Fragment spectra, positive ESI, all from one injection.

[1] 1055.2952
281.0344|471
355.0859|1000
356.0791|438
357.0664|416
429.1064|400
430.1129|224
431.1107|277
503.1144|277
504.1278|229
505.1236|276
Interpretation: Likely siloxane background ion. A better scan would help confirm this. Retention time: 68.2 min.

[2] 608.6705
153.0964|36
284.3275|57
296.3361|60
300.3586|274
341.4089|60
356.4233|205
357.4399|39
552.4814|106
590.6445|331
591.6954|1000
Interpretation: Ion formula probably C41H86NO+. A better scan would help confirm this. Retention time: 68.7 min.

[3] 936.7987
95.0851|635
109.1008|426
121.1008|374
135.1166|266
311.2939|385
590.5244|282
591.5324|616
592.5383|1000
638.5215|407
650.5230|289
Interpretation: The ion is C60H106NO6+. Likely class: Glycerolipids. Retention time: 70.3 min.
Fragment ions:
- 95.0851 = C7H11+
- 109.1008 = C8H13+
- 121.1008 = C9H13+
- 135.1166 = C10H15+
- 311.2939 = C20H39O2+
- 590.5244 = C38H70O4+•
- 591.5324 = C38H71O4+
- 650.5230 = C43H70O4+•

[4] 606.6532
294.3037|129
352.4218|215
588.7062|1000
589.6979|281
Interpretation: Likely inorganic or metal-containing ion. Retention time: 70.6 min.

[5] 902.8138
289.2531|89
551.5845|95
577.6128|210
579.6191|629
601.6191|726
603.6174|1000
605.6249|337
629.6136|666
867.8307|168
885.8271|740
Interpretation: Ion formula probably C57H108NO6+. A better scan would help confirm this. Retention time: 71.6 min.

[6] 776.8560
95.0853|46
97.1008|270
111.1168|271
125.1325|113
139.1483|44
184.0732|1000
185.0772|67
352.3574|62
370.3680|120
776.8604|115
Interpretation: By mass alone: 125.1325 C9H17+, 111.1168 C8H15+, 97.1008 C7H13+. No confident formula. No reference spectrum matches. Retention time: 72.9 min.

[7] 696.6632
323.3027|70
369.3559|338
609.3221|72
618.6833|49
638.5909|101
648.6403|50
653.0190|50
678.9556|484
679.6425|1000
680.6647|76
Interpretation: Ion formula probably C47H86NO2+. A better scan would help confirm this. Retention time: 74.2 min.

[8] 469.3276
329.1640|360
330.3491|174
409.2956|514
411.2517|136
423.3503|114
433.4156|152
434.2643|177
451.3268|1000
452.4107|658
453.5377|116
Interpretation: Ion formula probably C28H46NaO4+. A better scan would help confirm this. Retention time: 75.1 min.

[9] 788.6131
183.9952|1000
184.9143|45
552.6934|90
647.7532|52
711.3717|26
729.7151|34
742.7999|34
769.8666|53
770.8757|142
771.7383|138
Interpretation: A weak lead: PC 36:1, C44H86NO8P, [M+H]+. Retention time: 75.2 min.

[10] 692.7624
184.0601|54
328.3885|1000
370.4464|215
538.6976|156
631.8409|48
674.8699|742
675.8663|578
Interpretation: Likely inorganic or metal-containing ion. A better scan would help confirm this. Retention time: 75.3 min.

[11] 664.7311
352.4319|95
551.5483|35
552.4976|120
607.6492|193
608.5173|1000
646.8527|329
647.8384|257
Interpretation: Likely inorganic or metal-containing ion. A better scan would help confirm this. Retention time: 75.5 min.

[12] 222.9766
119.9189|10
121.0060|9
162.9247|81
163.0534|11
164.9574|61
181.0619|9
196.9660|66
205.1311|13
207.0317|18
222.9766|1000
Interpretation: Likely inorganic or metal-containing ion. Retention time: 77.9 min.

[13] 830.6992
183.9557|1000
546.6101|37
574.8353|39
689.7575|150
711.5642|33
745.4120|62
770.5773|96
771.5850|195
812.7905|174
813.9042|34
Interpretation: Ion formula probably C48H97NO7P+. A better scan would help confirm this. Retention time: 82.3 min.

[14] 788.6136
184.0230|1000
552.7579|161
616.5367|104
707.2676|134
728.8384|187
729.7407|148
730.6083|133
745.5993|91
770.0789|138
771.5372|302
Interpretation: A weak lead: PC 36:1, C44H86NO8P, [M+H]+. Retention time: 84.6 min.

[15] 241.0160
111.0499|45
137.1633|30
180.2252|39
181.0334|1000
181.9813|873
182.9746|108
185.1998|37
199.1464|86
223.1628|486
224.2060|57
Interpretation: Likely inorganic or metal-containing ion. A better scan would help confirm this. Retention time: 85.2 min.

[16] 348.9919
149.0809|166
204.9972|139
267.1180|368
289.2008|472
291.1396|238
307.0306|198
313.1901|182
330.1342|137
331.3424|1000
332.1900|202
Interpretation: No confident formula. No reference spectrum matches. Retention time: 86.0 min.

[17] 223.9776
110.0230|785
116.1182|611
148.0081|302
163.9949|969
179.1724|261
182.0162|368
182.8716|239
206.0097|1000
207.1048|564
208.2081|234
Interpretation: No confident formula. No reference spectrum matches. Retention time: 88.6 min.

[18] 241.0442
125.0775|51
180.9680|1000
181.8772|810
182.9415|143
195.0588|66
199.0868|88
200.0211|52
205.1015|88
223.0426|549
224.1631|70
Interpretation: Likely inorganic or metal-containing ion. A better scan would help confirm this. Retention time: 89.2 min.

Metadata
Species: Homo sapiens
Acquired on: LTQ Orbitrap Velos
Preparation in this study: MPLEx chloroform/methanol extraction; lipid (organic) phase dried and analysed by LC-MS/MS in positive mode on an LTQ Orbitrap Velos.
Time: 0 hours
Method: lipidomics, positive mode
Material: Calu-3 2B4 cells
Treatment: icMERS-CoV infection
Title: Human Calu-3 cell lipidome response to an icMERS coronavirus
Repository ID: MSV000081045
